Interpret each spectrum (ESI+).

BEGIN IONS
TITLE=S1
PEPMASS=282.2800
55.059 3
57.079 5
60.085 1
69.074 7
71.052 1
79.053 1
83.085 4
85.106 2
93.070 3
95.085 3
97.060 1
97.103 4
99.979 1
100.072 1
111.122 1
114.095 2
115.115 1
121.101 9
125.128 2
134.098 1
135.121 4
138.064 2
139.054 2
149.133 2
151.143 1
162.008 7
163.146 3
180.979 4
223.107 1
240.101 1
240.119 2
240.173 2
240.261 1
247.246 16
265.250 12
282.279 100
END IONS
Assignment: Best ion formula, uncertain: C18H36NO+. RT = 2.7 min

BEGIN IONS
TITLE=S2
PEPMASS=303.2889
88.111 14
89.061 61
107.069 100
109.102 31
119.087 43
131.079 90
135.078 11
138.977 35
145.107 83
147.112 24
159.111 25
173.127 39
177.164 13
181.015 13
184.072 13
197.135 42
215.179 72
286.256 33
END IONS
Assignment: Best ion formula, uncertain: C18H39O3+. Another ion of the same compound would help confirm this. RT = 2.7 min

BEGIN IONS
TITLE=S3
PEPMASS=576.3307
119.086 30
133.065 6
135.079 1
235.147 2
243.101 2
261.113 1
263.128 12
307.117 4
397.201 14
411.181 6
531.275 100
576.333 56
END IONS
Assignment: Precursor loses C2H7N to 531.275. Low-mass fragments fit 119.086 C9H11+. RT = 2.8 min

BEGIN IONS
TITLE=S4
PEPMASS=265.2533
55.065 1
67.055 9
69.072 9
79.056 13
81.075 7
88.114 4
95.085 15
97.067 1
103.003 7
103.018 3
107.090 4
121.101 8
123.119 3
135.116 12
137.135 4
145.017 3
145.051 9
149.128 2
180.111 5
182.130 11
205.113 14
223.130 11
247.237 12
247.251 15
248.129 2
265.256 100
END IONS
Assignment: Low-mass fragments fit 121.101 C9H13+, 67.055 C5H7+. RT = 2.8 min

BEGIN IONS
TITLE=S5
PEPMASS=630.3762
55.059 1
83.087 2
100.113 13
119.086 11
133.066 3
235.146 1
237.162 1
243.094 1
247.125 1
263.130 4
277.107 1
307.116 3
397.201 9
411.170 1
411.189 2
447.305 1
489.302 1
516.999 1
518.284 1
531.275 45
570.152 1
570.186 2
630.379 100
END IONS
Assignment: Candidate ion formulas, none certain: C32H57NO9P+ (80% of fragment height). Top candidate: [M+H]+ of C32H56NO9P. Assuming C32H57NO9P+: peaks explained: 397.201 C17H34O8P+, 307.116 C9H24O9P+, 133.066 C9H9O+, 119.086 C9H11+, 100.113 C6H14N+. RT = 2.8 min

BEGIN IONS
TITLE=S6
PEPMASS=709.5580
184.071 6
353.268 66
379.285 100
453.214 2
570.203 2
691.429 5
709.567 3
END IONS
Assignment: Candidate ion formulas, none certain: C40H78NaO8+ (80% of fragment height). RT = 2.8 min

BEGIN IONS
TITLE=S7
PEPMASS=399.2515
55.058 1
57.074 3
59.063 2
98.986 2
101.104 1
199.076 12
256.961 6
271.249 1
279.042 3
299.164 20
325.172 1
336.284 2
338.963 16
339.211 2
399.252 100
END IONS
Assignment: [M+H]+ of C18H39O7P, probably Tri(butoxyethyl)phosphate, CCCCOCCOP(=O)(OCCOCCCC)OCCOCCCC. RT = 2.8 min

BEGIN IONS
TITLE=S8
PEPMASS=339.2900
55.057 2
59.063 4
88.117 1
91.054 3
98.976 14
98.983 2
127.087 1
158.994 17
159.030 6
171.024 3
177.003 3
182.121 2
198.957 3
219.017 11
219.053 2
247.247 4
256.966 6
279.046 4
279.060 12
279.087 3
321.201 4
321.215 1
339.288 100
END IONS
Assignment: Ion formula C21H39O3+; adduct and structure open. May be an in-source fragment. RT = 3.0 min

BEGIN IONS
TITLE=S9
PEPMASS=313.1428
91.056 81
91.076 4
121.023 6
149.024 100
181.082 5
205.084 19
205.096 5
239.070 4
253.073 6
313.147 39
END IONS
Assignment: C19H21O4+; most likely C19H20O4 as [M+H]+. No structure assigned. Class: Benzene and substituted derivatives. A better scan would help confirm this. RT = 3.0 min.
Candidates for C19H20O4 [M+H]+, with the chance of each: Benzyl butyl phthalate, CCCCOC(=O)c1ccccc1C(=O)OCc1ccccc1, p=0.40 | Neopentyl glycol dibenzoate, CC(C)(COC(=O)c1ccccc1)COC(=O)c1ccccc1, p=0.18 | something else, p=0.42
Fragment ions: 149.024 = C8H5O3+ (loss of C11H16O) | 313.147 = C19H21O4+ precursor

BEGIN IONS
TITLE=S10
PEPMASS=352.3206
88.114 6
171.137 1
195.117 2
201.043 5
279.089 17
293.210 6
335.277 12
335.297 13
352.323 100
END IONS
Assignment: Best ion formula, uncertain: C22H42NO2+. RT = 3.0 min

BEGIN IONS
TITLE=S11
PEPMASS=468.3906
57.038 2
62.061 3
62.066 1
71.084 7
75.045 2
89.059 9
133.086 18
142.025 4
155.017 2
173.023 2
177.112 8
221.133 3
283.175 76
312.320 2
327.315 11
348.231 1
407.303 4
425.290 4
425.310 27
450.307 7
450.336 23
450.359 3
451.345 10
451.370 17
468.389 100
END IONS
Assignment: Low-mass fragments fit 133.086 C6H13O3+, 89.059 C4H9O2+. Commonly read as 133.086 (polyethylene glycol unit), though other structures fit. RT = 3.0 min

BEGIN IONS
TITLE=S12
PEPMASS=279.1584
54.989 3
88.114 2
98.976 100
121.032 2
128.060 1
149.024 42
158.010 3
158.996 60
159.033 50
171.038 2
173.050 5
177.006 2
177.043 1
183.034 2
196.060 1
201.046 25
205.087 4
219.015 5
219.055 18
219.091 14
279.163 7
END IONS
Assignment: Probably not a sample metabolite as such: calcium adduct ion, CaC10H27N2O4+. RT = 3.0 min

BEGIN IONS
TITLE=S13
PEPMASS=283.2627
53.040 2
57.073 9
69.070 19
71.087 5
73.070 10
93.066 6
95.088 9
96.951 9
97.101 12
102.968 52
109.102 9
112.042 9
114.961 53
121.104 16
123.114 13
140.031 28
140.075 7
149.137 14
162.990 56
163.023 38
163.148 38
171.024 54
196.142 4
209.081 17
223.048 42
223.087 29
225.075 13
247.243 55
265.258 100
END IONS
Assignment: Precursor loses 2 H2O to 247.243. Low-mass fragments fit 97.101 C7H13+, 69.070 C5H9+. RT = 3.0 min

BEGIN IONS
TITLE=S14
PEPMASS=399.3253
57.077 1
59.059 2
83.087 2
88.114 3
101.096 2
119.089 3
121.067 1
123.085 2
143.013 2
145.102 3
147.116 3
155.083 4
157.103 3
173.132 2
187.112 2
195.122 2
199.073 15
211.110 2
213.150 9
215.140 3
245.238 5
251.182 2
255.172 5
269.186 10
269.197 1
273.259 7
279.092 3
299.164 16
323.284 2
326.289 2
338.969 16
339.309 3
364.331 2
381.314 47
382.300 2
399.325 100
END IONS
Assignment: Best ion formula, uncertain: C27H43O2+. RT = 3.0 min

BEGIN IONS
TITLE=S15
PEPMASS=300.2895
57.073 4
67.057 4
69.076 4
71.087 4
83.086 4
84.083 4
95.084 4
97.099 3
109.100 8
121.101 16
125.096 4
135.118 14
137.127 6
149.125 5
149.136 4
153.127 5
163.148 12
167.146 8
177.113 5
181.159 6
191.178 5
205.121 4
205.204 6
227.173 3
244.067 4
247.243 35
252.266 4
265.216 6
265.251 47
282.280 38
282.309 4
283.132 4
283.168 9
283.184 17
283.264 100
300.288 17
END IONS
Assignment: Ion formula C18H38NO2+; adduct and structure open. A better scan would help confirm this. RT = 3.1 min.
Fragment ions: 121.101 = C9H13+ (loss of C9H25NO2) | 153.127 = C10H17O+ (loss of C8H21NO) | 163.148 = C12H19+ (loss of C6H19NO2) | 247.243 = C18H31+ (loss of 2 H2O + NH3) | 282.280 = C18H36NO+ (loss of H2O) | 283.264 = C18H35O2+ (loss of NH3) | 300.288 = C18H38NO2+ precursor

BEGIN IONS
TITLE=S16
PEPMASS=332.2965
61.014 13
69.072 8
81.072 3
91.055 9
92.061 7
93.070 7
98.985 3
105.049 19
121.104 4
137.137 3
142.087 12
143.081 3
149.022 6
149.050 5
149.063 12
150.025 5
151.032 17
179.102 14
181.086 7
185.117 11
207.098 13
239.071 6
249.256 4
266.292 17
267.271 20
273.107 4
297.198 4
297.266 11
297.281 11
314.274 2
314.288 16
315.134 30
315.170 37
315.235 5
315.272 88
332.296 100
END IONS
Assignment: Precursor loses NH3 to 315.272, H2O to 314.288. Low-mass fragments fit 93.070 C7H9+, 91.055 C7H7+. RT = 3.1 min

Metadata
Method: positive mode
Run type: pooled QC
Dataset: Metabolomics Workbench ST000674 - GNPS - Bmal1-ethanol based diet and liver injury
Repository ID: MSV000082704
